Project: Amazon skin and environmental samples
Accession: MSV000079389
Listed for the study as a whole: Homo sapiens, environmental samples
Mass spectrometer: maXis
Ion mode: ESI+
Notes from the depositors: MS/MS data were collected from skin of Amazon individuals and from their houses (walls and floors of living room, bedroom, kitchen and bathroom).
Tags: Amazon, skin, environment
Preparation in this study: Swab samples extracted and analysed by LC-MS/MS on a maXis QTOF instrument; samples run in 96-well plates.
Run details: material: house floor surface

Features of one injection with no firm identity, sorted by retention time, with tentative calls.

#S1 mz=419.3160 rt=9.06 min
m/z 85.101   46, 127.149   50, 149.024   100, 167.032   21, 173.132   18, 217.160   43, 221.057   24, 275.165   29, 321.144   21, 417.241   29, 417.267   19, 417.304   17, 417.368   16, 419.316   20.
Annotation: The ion is C26H43O4+.

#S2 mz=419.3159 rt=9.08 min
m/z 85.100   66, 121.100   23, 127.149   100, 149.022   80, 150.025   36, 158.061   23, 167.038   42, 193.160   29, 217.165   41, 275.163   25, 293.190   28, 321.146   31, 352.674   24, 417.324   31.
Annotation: The ion is C26H43O4+. Some main peaks are unassigned, so the spectrum may be mixed.

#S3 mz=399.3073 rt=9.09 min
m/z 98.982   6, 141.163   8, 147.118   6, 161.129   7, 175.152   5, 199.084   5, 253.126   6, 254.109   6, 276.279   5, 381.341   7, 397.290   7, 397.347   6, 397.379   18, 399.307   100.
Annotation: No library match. Formula: undetermined. Fragments with one fitting formula: 147.118 C11H15+.

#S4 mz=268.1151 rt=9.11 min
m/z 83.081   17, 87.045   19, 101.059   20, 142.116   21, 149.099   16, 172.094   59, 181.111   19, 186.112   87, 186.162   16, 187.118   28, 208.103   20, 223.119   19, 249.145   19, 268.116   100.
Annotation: Ion formula probably C11H19NNaO5+. This scan alone may not settle the call.

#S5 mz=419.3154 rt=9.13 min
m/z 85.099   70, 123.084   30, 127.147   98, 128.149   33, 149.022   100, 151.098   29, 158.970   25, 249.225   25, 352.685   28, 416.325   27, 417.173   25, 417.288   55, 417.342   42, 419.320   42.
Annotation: The ion is C26H43O4+. Some main peaks are unassigned, so the spectrum may be mixed.

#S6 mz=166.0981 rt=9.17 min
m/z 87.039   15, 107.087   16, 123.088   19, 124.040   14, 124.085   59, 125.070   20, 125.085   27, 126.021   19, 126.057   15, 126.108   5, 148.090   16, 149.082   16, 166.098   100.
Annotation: The ion is C8H12N3O+. This scan alone may not settle the call.

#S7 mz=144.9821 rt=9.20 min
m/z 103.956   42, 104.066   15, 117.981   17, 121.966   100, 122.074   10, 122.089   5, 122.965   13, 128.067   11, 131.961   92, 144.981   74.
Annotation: Reads as inorganic or metal-containing ion. Estimated probability 0.80.

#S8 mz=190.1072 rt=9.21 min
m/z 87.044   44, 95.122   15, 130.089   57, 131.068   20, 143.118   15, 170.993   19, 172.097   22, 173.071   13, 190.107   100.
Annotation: The ion is C8H16NO4+.

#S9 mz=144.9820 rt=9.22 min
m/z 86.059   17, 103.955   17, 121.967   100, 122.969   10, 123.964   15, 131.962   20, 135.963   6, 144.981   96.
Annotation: Reads as iron adduct ion (FeC3H7NO2+). Estimated probability 0.95.

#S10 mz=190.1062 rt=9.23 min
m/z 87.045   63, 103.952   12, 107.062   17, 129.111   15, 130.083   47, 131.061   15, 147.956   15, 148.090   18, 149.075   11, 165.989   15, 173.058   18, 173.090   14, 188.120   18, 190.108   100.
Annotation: The ion is C8H16NO4+. This scan alone may not settle the call.

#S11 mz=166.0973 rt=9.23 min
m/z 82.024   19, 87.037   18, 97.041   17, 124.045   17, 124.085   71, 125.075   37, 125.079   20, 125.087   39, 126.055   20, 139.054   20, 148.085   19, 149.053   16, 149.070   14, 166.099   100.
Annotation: The ion is C8H12N3O+. This scan alone may not settle the call.

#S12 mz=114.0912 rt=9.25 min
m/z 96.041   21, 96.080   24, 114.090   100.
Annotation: Ion formula probably C6H12NO+. Estimated probability 0.63.
Peak assignments: 96.080 = C6H10N+ loss of H2O; 114.090 = precursor
Ranked candidates for C6H11NO [M+H]+: Caprolactam, OC1=NCCCCC1: 0.13; not listed: 0.87

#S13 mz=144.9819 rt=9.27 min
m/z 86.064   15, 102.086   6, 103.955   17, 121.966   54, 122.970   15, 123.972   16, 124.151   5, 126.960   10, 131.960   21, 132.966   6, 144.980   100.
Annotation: Reads as iron adduct ion (FeC3H7NO2+). Estimated probability 0.95.

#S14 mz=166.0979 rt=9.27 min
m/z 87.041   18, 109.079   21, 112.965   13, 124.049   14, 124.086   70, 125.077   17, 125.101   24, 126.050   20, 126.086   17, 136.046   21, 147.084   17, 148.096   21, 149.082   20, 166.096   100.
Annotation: Ion formula probably C8H12N3O+. This scan alone may not settle the call.

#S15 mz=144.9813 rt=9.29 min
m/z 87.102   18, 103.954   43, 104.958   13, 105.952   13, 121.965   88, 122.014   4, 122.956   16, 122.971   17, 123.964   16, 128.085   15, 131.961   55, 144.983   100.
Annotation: Reads as inorganic or metal-containing ion. Estimated probability 0.80.

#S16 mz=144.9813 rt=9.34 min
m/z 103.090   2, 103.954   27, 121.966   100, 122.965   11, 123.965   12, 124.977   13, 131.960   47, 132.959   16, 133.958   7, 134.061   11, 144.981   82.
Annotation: Reads as inorganic or metal-containing ion. Estimated probability 0.80.

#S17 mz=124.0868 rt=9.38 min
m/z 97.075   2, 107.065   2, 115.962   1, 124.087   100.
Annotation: The ion is C6H10N3+. This scan alone may not settle the call.

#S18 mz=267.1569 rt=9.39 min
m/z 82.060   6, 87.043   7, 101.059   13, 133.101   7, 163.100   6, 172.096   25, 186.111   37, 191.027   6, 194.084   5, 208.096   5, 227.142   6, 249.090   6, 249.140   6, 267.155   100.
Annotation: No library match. Formula: undetermined.

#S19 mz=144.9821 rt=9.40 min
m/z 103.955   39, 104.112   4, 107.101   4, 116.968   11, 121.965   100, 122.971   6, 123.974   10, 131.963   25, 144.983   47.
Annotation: Reads as inorganic or metal-containing ion. Estimated probability 0.80.

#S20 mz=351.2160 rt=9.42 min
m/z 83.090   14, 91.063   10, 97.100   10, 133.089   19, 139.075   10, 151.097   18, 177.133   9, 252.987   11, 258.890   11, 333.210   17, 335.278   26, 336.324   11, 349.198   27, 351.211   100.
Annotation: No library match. Formula: undetermined. Fragments with one fitting formula: 97.100 C7H13+.

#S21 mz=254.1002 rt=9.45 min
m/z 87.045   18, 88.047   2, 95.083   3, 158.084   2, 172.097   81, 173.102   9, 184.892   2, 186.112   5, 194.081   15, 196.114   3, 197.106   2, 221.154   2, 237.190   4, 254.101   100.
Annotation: C10H17NNaO5+; most likely C10H17NO5 as [M+Na]+. No structure assigned. This ion alone may not settle the call. Estimated probability 0.74.
Peak assignments: 87.045 = C4H7O2+; 172.097 = C8H14NO3+ loss of C2H3NaO2; 186.112 = C9H16NO3+ loss of CHNaO2; 194.081 = C10H12NO3+ loss of H5NaO2; 254.101 = precursor

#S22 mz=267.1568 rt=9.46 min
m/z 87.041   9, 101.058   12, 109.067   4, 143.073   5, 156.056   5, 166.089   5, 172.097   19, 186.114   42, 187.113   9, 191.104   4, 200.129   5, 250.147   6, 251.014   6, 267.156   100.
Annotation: Ion formula probably C13H24NaO4+. The call may need more than this one scan.

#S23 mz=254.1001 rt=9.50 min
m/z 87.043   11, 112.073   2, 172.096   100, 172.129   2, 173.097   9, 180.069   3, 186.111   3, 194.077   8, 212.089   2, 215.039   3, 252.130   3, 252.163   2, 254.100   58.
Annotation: [M+Na]+ of C10H17NO5; best candidate, uncertain: 2-[acetyl(2-acetyloxyethyl)amino]ethyl acetate, CC(=O)OCCN(CCOC(C)=O)C(C)=O. Class: Carboxylic acids and derivatives. This scan alone may not settle the call. Estimated probability 0.53.
Peak assignments: 172.096 = C8H14NO3+ loss of C2H3NaO2; 254.100 = precursor
Ranked candidates for C10H17NO5 [M+Na]+: 2-[acetyl(2-acetyloxyethyl)amino]ethyl acetate, CC(=O)OCCN(CCOC(C)=O)C(C)=O: 0.53; not listed: 0.47

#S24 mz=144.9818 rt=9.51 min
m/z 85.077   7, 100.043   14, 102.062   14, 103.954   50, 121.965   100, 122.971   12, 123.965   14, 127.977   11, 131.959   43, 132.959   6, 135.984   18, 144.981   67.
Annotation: Reads as inorganic or metal-containing ion. Estimated probability 0.80.

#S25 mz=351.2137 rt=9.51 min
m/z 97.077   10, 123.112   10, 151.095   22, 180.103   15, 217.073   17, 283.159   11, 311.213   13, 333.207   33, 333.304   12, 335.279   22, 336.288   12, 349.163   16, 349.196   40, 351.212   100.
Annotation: Ion formula probably C18H32NaO5+. The call may need more than this one scan.

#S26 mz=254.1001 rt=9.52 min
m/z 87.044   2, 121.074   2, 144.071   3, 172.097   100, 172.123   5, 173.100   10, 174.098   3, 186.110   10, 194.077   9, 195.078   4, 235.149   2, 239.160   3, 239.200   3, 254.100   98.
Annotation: [M+Na]+ of C10H17NO5; best candidate, uncertain: 2-[acetyl(2-acetyloxyethyl)amino]ethyl acetate, CC(=O)OCCN(CCOC(C)=O)C(C)=O. Class: Carboxylic acids and derivatives. This scan alone may not settle the call. Estimated probability 0.54.
Peak assignments: 172.097 = C8H14NO3+ loss of C2H3NaO2; 254.100 = precursor
Ranked candidates for C10H17NO5 [M+Na]+: 2-[acetyl(2-acetyloxyethyl)amino]ethyl acetate, CC(=O)OCCN(CCOC(C)=O)C(C)=O: 0.54; not listed: 0.46

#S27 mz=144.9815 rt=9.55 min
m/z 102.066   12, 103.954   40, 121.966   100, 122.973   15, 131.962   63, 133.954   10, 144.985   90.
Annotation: Reads as inorganic or metal-containing ion. Estimated probability 0.80.

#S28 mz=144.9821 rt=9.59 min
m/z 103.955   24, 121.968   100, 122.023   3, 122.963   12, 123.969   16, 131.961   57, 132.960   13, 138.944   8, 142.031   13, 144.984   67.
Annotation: Reads as inorganic or metal-containing ion. Estimated probability 0.80.

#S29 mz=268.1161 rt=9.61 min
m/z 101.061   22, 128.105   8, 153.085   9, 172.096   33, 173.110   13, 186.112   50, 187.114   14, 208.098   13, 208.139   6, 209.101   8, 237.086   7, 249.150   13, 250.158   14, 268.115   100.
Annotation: C11H19NNaO5+; most likely C11H19NO5 as [M+Na]+. No structure assigned. This scan alone may not settle the call. Estimated probability 0.71.
Peak assignments: 101.061 = C5H9O2+; 172.096 = C8H14NO3+ loss of C3H5NaO2; 186.112 = C9H16NO3+ loss of C2H3NaO2; 208.098 = C11H14NO3+ loss of H5NaO2; 268.115 = precursor
Ranked candidates for C11H19NO5 [M+Na]+: CC(=O)OCCCN(CCOC(C)=O)C(C)=O (in silico): 0.07; CC(=O)OCCN1CCC(O)C1COC(C)=O: 0.03; not listed: 0.90
